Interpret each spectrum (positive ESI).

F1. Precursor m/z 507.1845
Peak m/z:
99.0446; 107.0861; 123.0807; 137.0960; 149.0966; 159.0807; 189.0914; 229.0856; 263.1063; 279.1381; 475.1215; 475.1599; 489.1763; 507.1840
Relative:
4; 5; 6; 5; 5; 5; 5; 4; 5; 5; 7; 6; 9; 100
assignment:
C5H7O2+; C8H11+; C8H11O+; C9H13O+; C10H13O+; C11H11O+; C12H13O2+; -; C16H16NaO2+; -; -; C22H28NaO10+; C23H30NaO10+; C23H32NaO11+ (precursor)
Call: Ion formula probably C23H32NaO11+. A better scan would help confirm this. Confidence 0.79. Retention time: 8.1 min.

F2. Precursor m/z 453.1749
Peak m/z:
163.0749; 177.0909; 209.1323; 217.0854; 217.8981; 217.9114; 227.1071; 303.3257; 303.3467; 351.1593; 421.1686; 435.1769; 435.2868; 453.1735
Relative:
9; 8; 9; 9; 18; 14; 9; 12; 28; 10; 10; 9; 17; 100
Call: No annotation. Retention time: 7.9 min.

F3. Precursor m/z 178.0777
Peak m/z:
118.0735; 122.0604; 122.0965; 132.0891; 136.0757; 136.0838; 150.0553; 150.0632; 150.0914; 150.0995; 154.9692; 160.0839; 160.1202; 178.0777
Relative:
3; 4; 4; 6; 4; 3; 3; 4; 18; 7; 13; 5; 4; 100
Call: Unassigned. Retention time: 7.9 min.

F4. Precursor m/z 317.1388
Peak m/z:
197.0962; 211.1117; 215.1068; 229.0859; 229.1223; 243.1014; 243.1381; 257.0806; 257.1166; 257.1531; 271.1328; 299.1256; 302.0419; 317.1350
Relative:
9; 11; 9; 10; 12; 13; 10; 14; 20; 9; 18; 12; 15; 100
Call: Neutral losses: C2H2O3 to 243.1381. Retention time: 8.0 min.

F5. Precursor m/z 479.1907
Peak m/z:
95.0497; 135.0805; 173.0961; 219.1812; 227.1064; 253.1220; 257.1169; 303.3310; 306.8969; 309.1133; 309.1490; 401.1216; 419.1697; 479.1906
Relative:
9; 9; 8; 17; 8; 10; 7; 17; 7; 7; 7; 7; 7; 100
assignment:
C6H7O+; C9H11O+; C12H13O+; -; -; -; -; -; -; -; C20H21O3+; -; -; C24H31O10+ (precursor)
Call: Ion formula probably C24H31O10+. Confidence 0.54. Retention time: 8.0 min.
Possible structures for C24H30O10 [M+H]+ (probability): C=C1CC(OC(=O)C(C)=CCOC(C)=O)C2C(=C)C(=O)OC2C=C(C)C(OC(C)=O)CC1OO 0.13; not listed 0.87

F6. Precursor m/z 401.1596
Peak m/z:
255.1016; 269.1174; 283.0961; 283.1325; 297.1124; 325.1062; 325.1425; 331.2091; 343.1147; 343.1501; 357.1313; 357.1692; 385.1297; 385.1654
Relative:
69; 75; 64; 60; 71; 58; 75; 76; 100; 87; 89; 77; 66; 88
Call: Ion formula probably C22H25O7+. A better scan would help confirm this. Retention time: 8.0 min.

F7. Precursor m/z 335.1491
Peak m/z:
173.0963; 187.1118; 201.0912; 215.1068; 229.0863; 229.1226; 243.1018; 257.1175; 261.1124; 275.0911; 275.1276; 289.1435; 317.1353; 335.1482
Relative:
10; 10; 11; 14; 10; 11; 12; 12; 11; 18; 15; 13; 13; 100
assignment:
C12H13O+; C13H15O+; C13H13O2+; C14H15O2+; C14H13O3+; C15H17O2+; C15H15O3+; C16H17O3+; C15H17O4+; -; -; C17H21O4+; -; C18H23O6+ (precursor)
Call: The ion is C18H23O6+. Confidence 0.99. Retention time: 8.0 min.

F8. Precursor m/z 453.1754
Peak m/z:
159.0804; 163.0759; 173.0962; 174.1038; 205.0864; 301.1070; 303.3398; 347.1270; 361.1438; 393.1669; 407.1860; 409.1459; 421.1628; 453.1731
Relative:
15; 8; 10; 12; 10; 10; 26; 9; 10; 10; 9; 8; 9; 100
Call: Unassigned. Retention time: 8.1 min.

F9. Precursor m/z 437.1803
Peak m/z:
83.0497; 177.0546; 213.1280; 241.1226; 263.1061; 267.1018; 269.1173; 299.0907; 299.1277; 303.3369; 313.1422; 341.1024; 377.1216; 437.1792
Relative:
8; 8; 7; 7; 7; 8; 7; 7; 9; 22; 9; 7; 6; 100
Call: Low-mass fragments fit 83.0497 C5H7O+. Retention time: 8.0 min.

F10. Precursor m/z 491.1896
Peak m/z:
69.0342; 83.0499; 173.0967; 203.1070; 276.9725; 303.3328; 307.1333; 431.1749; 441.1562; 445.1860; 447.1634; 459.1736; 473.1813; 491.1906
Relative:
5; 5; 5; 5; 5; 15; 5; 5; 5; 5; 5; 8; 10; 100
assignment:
C4H5O+; C5H7O+; C12H13O+; C13H15O2+; -; -; C20H19O3+; -; C24H25O8+; C24H29O8+; -; -; C25H29O9+; C25H31O10+ (precursor)
Call: Ion formula probably C25H31O10+. A better scan would help confirm this. Confidence 0.67. Retention time: 8.0 min.

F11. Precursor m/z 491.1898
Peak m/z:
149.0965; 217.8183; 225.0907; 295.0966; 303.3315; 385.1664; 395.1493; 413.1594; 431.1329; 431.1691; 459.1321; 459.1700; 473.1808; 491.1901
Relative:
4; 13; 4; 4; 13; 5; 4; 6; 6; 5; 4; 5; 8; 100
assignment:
C10H13O+; -; -; -; -; C22H25O6+; -; -; C20H24NaO9+; C21H28NaO8+; -; -; C23H30NaO9+; C23H32NaO10+ (precursor)
Call: Ion formula probably C23H32NaO10+. Confidence 0.57. Retention time: 8.1 min.

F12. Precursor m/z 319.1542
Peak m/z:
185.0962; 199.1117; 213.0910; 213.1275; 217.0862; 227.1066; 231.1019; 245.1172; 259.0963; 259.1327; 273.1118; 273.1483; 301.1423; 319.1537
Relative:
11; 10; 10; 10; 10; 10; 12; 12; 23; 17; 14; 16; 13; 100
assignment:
C13H13O+; C14H15O+; C14H13O2+; C15H17O+; C13H13O3+; C15H15O2+; C14H15O3+; C15H17O3+; -; -; -; -; -; C18H23O5+ (precursor)
Call: The ion is C18H23O5+. Confidence 0.99. Retention time: 8.1 min.

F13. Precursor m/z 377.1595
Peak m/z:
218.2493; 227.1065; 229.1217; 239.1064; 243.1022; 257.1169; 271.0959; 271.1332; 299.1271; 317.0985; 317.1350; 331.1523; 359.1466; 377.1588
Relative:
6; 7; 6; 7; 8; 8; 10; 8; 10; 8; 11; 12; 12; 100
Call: The ion is C20H25O7+. A better scan would help confirm this. Retention time: 8.0 min.

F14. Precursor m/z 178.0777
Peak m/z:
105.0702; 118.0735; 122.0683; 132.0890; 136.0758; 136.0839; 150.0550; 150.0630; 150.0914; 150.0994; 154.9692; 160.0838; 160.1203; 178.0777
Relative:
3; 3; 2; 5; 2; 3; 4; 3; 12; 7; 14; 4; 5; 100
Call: No annotation. Retention time: 8.1 min.

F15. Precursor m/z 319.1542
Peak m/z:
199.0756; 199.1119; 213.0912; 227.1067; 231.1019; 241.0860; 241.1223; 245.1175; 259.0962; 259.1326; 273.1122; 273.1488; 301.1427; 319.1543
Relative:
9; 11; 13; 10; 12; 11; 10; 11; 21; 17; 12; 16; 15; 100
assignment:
C13H11O2+; C14H15O+; C14H13O2+; C15H15O2+; C14H15O3+; C15H13O3+; C16H17O2+; C15H17O3+; -; -; C16H17O4+; C17H21O3+; -; C18H23O5+ (precursor)
Call: The ion is C18H23O5+. Confidence 0.99. Retention time: 7.9 min.

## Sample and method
Listed for the study as a whole: Synechococcus, environmental samples
Instrument: Orbitrap QExactive HF
Study design: Interlaboratory comparison of LC-MS/MS analysis of marine dissolved organic matter and algal extracts. Samples include algal extract, a marine DOM mixture, and their mixtures at different ratios, with blanks and QC.
Preparation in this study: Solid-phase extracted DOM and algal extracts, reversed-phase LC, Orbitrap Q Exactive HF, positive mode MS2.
Material: marine DOM
Study: DOM Interlab-LCMS 2021 - lab15
Keywords: DOM, Interlab Study
Repository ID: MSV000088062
